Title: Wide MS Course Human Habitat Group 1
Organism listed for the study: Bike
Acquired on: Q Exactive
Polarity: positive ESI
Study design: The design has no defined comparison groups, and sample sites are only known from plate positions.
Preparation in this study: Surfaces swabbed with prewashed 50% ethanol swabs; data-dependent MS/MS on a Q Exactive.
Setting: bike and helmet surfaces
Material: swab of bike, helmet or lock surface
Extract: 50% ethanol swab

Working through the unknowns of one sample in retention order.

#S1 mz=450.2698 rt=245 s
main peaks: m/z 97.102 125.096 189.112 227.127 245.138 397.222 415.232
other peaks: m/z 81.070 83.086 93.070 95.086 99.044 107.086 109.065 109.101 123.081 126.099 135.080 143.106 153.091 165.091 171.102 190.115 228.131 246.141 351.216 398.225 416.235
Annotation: Ion formula probably C21H40NO9+.
Peak formulas, by exact mass: 415.232 C21H35O8+ (loss of H2O + NH3); 397.222 C21H33O7+ (loss of 2 H2O + NH3); 351.216 C20H31O5+ (loss of CH9NO4); 245.138 C12H21O5+; 227.127 C12H19O4+; 189.112 C9H17O4+; 171.102 C9H15O3+; 165.091 C10H13O2+; 153.091 C9H13O2+; 135.080 C9H11O+; 125.096 C8H13O+; 123.081 C8H11O+; 109.101 C8H13+; 109.065 C7H9O+; 107.086 C8H11+; 99.044 C5H7O2+; 97.102 C7H13+; 95.086 C7H11+; 93.070 C7H9+; 83.086 C6H11+; 81.070 C6H9+

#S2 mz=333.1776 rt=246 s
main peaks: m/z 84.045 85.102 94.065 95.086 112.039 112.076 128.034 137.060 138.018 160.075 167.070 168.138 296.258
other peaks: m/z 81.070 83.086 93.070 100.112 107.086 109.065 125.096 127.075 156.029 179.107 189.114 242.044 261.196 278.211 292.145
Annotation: Low-mass fragments fit 128.034 C5H6NO3+, 127.075 C7H11O2+, 125.096 C8H13O+, 112.076 C6H10NO+, 112.039 C5H6NO2+, 109.065 C7H9O+, 107.086 C8H11+, 100.112 C6H14N+, 95.086 C7H11+, 94.065 C6H8N+, 93.070 C7H9+, 85.102 C6H13+, 84.045 C4H6NO+, 83.086 C6H11+, 81.070 C6H9+. Formula: undetermined. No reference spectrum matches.

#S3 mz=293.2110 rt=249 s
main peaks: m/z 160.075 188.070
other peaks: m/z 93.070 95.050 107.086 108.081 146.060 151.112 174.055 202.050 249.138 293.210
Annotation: The ion is C18H29O3+. This scan alone may not settle the call. Some main peaks are unassigned, so the spectrum may be mixed.
